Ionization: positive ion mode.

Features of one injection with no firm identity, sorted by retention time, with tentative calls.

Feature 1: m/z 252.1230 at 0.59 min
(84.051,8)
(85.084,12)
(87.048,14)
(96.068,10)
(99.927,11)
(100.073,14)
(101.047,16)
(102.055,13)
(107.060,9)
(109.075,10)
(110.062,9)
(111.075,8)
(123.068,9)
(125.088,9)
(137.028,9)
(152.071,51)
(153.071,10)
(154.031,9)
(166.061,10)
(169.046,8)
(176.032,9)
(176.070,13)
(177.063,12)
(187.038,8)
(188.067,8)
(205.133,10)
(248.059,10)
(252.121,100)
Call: Likely formula C13H17NO4 ([M+H]+, ion C13H18NO4+).

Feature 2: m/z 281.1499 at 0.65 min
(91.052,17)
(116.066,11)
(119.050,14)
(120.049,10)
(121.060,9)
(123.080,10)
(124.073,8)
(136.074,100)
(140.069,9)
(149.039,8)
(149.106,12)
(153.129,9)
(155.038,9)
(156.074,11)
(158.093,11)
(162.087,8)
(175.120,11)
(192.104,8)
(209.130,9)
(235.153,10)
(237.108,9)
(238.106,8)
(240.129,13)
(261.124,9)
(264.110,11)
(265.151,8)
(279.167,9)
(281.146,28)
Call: Tentative composition C14H21N2O4+. (p = 0.53).
Peaks: m/z 281.146 precursor; m/z 238.106 C12H16NO4+ (C2H5N lost); m/z 149.106 C9H13N2+; m/z 140.069 C7H10NO2+; m/z 123.080 C8H11O+; m/z 121.060 C3H9N2O3+

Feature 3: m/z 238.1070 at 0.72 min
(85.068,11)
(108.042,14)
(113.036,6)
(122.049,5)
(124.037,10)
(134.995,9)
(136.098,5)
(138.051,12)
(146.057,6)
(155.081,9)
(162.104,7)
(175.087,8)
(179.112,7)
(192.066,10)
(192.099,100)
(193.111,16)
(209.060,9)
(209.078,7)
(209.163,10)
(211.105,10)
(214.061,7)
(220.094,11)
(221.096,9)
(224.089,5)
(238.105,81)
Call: Tentative composition C12H16NO4+.

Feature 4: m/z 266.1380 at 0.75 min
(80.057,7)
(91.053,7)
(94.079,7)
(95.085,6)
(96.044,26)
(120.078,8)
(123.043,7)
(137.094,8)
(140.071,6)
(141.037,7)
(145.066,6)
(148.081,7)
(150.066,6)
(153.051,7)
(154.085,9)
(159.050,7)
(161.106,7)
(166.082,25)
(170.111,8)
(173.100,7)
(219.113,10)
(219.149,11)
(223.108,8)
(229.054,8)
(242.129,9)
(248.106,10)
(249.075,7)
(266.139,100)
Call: Tentative composition C14H20NO4+.

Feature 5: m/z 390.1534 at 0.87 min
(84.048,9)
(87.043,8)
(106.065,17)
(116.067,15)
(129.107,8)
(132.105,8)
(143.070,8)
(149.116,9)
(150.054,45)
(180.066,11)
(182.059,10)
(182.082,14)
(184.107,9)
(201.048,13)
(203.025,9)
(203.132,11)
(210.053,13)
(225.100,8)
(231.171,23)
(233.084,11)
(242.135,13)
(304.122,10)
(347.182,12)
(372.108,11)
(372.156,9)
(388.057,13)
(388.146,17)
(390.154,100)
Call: Tentative composition C20H24NO7+.

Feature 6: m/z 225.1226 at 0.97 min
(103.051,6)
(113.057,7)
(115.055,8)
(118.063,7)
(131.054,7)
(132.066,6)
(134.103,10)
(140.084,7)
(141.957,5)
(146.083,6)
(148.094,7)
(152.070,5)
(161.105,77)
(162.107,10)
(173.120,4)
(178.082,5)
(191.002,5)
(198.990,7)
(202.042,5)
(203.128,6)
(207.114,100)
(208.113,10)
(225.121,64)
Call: Ion formula C11H17N2O3+; adduct and structure open. This scan alone may not settle the call.

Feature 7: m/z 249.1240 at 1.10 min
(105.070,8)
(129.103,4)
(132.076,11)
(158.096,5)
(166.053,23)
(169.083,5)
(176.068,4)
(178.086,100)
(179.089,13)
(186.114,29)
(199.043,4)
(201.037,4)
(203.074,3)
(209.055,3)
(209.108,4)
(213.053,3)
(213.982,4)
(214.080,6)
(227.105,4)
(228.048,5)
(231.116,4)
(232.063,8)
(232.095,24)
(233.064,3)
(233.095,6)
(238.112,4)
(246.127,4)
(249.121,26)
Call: Tentative composition C13H17N2O3+. (p = 0.55).
Peaks: m/z 249.121 precursor; m/z 232.095 C13H14NO3+ (NH3 lost); m/z 186.114 C12H14N2+•; m/z 178.086 C10H12NO2+ (C3H5NO lost); m/z 166.053 C11H6N2+•; m/z 158.096 C11H12N+ (C2H5NO3 lost); m/z 105.070 C8H9+

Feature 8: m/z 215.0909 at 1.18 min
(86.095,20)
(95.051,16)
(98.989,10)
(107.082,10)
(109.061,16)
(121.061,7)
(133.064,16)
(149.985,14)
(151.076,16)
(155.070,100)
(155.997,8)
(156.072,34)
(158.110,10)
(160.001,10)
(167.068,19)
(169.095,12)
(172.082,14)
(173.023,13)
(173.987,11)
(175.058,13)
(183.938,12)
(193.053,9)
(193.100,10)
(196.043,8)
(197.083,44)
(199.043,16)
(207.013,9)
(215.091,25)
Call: Mass differences fit C2H4O2 to 155.070, CH2O2 + H2O to 151.076. Fragments with one fitting formula: 155.070 C8H11O3+, 151.076 C9H11O2+. Formula: undetermined. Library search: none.

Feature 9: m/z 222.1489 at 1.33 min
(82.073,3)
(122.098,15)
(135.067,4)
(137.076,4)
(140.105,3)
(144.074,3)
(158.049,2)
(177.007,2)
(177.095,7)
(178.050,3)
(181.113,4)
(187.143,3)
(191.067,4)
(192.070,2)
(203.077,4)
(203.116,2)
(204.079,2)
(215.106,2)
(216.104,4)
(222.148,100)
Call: Tentative composition C13H20NO2+. This scan alone may not settle the call.

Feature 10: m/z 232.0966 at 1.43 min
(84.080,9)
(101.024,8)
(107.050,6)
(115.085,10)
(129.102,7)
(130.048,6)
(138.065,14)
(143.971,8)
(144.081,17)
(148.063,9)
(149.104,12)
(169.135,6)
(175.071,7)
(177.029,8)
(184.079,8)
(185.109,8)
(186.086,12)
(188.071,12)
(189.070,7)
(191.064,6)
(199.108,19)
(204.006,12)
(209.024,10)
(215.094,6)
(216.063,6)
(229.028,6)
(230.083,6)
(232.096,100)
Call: Tentative composition C13H14NO3+. The call may need more than this one scan.

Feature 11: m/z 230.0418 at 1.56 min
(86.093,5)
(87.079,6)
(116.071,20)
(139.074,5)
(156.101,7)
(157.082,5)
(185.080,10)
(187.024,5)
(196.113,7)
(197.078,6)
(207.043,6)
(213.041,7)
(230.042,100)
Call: Ion formula C10H9NNaO4+; adduct and structure open. This ion alone may not settle the call.

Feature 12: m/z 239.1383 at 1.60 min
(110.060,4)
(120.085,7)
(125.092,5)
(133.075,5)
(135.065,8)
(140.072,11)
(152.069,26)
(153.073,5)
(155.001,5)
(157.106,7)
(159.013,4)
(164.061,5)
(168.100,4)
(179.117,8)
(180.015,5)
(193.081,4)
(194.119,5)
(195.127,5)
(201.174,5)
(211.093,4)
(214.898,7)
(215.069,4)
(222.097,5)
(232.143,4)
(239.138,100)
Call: Mass differences fit C2H4O2 to 179.117. Fragments with one fitting formula: 133.075 C8H9N2+. Formula: undetermined. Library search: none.

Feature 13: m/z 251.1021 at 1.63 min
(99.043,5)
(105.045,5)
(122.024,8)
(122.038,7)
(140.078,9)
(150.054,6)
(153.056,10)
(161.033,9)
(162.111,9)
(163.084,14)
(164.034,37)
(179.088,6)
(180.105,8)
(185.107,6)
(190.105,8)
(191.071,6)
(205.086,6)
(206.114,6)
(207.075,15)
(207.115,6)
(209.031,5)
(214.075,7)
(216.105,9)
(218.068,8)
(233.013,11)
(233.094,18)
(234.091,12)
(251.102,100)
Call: Likely formula C12H14N2O4 ([M+H]+, ion C12H15N2O4+).

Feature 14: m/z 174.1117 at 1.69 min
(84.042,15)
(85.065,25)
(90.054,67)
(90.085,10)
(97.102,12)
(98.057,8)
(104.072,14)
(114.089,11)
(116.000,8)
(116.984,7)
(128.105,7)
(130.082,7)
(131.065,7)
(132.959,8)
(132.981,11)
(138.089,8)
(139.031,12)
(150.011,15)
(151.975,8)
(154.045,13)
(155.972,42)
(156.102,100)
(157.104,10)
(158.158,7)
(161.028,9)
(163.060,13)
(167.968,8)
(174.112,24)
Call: Likely formula C8H15NO3 ([M+H]+, ion C8H16NO3+). (p = 0.85).
Peaks: m/z 174.112 precursor; m/z 156.102 C8H14NO2+ (H2O lost); m/z 128.105 C7H14NO+ (CH2O2 lost); m/z 90.054 C3H8NO2+ (C5H8O lost); m/z 85.065 C5H9O+ (C3H7NO2 lost)

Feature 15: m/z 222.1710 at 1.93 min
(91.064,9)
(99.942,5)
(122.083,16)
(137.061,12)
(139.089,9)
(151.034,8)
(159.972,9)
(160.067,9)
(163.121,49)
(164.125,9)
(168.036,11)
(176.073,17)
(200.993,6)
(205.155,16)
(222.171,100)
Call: Tentative composition C11H20N5+. The call may need more than this one scan.

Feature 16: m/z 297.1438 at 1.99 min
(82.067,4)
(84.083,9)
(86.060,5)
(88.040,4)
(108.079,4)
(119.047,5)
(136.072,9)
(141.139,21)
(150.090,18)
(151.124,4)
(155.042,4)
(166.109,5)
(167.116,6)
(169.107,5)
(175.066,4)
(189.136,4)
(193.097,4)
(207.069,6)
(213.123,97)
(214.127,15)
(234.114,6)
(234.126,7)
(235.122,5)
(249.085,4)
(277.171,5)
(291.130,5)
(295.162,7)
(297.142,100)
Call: Fragments with one fitting formula: 86.060 C4H8NO+. Ranked ion formulas (unconfirmed): C14H21N2O5+, score 0.15. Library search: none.

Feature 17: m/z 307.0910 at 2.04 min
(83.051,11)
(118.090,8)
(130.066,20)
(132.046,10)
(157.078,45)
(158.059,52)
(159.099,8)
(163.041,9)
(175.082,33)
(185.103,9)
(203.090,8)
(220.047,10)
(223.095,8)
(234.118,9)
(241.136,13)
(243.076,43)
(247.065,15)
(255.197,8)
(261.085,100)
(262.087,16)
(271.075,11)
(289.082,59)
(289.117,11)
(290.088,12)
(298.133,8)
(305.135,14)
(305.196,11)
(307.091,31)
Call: Mass differences fit CH2O2 to 261.085, CH2O2 + H2O to 243.076. Formula: undetermined. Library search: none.

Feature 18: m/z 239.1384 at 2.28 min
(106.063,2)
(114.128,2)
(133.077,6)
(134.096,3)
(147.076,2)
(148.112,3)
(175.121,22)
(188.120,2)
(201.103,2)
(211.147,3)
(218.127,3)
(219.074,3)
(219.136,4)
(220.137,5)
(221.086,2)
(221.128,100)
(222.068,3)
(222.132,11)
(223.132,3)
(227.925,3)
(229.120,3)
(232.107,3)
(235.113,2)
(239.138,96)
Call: Likely formula C12H18N2O3 ([M+H]+, ion C12H19N2O3+). This scan alone may not settle the call. (p = 0.90).
Peaks: m/z 239.138 precursor; m/z 221.128 C12H17N2O2+ (H2O lost); m/z 175.121 C11H15N2+ (CH2O2 + H2O lost)

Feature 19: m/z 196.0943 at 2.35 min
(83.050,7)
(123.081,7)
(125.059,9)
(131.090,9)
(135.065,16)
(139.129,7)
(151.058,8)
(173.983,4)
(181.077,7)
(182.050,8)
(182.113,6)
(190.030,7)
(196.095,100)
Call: Ion formula C8H15NNaO3+; adduct and structure open. This ion alone may not settle the call.
